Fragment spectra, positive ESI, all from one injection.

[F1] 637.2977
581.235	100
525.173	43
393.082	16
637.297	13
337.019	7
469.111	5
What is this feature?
Losses from the precursor: C4H8 to 581.235. Formula candidates: C31H45N2O12+ 0.10. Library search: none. RT 23.1 min.

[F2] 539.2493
159.078	100
107.048	39
175.013	24
184.071	13
231.075	13
131.084	12
133.063	4 = C7H10NaO+
Which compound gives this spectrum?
Best structure, with high confidence: Siponimod, CCc1cc(C(C)=NOCc2ccc(C3CCCCC3)c(C(F)(F)F)c2)ccc1CN1CC(C(=O)O)C1 (C29H35F3N2O3, [M+Na]+). This scan alone may not settle the call. RT 25.0 min.
Chance of each structure for C29H35F3N2O3 [M+Na]+: Siponimod, CCc1cc(C(C)=NOCc2ccc(C3CCCCC3)c(C(F)(F)F)c2)ccc1CN1CC(C(=O)O)C1 (93%); not listed (7%)

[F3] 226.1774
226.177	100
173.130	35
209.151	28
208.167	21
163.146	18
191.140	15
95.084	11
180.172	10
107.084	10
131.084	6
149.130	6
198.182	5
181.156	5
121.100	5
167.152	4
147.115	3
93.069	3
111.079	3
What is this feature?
Losses from the precursor: NH3 to 209.151, H2O to 208.167, H2O + NH3 to 191.140, CH2O2 to 180.172. Formula: undetermined. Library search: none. RT 26.8 min.

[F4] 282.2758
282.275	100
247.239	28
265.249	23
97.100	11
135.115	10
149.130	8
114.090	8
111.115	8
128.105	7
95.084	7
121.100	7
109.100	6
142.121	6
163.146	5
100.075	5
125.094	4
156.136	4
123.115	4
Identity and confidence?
Losses from the precursor: NH3 to 265.249, H2O + NH3 to 247.239. Formula: undetermined. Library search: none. RT 24.4 min.

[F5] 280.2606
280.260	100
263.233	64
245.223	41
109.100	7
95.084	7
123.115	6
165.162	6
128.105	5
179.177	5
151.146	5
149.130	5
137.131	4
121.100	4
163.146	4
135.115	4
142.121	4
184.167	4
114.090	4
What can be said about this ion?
Losses from the precursor: NH3 to 263.233, H2O + NH3 to 245.223. Formula: undetermined. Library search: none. RT 20.9 min.

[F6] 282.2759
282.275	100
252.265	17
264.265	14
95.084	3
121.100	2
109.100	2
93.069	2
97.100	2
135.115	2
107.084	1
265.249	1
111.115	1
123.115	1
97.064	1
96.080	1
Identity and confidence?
Losses from the precursor: H2O to 264.265, CH2O to 252.265. Formula: undetermined. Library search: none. RT 20.2 min.

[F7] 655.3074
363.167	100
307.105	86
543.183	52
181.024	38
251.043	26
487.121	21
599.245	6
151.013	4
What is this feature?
Formula candidates: C31H47N2O13+ 0.11. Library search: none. RT 19.4 min.

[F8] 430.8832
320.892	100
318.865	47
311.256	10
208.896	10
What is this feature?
Reads as inorganic or metal-containing ion. RT 22.4 min.

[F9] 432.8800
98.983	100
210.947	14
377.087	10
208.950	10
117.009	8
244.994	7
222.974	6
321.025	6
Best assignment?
Reads as inorganic or metal-containing ion. RT 20.4 min.

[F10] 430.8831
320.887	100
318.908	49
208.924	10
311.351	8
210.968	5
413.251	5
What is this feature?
Reads as inorganic or metal-containing ion. RT 20.9 min.

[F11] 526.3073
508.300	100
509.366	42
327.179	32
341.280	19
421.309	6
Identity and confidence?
Best ion formula, uncertain: C33H40N3O3+. This scan alone may not settle the call. RT 20.4 min.

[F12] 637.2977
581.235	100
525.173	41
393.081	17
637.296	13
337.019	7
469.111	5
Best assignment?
Losses from the precursor: C4H8 to 581.235. Formula candidates: C31H45N2O12+ 0.10. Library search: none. RT 24.2 min.

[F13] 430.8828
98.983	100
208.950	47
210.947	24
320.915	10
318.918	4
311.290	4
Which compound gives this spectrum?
Reads as inorganic or metal-containing ion. RT 25.2 min.

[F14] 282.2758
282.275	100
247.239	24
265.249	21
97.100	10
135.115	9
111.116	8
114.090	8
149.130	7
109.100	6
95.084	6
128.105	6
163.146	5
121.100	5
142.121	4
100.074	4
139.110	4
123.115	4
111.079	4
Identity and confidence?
Losses from the precursor: NH3 to 265.249, H2O + NH3 to 247.239. Formula: undetermined. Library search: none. RT 26.4 min.

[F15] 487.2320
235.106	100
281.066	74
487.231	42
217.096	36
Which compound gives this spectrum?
Formula candidates: C26H32N4NaO4+ 0.10. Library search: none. RT 21.4 min.

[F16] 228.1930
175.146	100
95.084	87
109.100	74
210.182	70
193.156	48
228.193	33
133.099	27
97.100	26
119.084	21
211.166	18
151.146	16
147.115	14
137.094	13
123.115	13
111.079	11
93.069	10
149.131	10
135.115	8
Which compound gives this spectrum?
Losses from the precursor: NH3 to 211.166, H2O to 210.182, H2O + NH3 to 193.156. Formula: undetermined. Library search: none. RT 26.7 min.

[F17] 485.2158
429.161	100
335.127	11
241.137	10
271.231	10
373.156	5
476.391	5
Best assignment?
Best ion formula, uncertain: C25H34NaO8+. This scan alone may not settle the call. Much of the strong signal is not assigned to this ion. RT 22.6 min.

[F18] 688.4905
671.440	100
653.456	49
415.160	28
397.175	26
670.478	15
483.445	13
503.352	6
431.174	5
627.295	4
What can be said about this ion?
Best ion formula, uncertain: C37H71NO8P+. This scan alone may not settle the call. Much of the strong signal is not assigned to this ion. RT 25.4 min.

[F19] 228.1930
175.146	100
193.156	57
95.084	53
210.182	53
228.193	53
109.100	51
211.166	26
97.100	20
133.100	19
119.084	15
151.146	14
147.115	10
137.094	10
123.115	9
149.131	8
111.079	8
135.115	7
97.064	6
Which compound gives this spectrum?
Losses from the precursor: NH3 to 211.166, H2O to 210.182, H2O + NH3 to 193.156. Formula: undetermined. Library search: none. RT 28.4 min.

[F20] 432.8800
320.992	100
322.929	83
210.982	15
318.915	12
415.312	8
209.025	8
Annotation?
Reads as inorganic or metal-containing ion. This scan alone may not settle the call. RT 25.6 min.

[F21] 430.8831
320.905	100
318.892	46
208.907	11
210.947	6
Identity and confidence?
Reads as inorganic or metal-containing ion. RT 24.0 min.

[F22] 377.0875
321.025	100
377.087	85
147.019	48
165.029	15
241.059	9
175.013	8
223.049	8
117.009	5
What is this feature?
Losses from the precursor: C4H8 to 321.025. Formula: undetermined. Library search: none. RT 21.0 min.

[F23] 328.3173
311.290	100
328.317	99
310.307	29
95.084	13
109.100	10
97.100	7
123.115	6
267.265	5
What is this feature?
Losses from the precursor: NH3 to 311.290, H2O to 310.307. Formula: undetermined. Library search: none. RT 28.4 min.

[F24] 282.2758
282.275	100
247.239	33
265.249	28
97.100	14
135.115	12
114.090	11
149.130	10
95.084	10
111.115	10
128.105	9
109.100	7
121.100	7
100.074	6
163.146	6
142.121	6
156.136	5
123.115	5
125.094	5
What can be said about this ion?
Losses from the precursor: NH3 to 265.249, H2O + NH3 to 247.239. Formula: undetermined. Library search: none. RT 25.4 min.

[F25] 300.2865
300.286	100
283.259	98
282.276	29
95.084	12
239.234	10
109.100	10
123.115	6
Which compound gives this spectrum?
Losses from the precursor: NH3 to 283.259, H2O to 282.276. Formula: undetermined. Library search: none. RT 23.0 min.

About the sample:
Source: Homo sapiens
Instrument: LTQ Orbitrap Velos
Study design: Human Calu-3 lung cells were infected with pandemic H1N1 influenza virus (Cal04) or mock-infected, and lipids were profiled over a time course. Five biological replicates per condition and time point were collected.
Material: cultured lung cells, lipid extract
Extract: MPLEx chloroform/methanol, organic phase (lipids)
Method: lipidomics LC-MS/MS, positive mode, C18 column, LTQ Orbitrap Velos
Time: 0 h
Strain: Calu-3
Treatment: pandemic H1N1 influenza virus (Cal04)
Project: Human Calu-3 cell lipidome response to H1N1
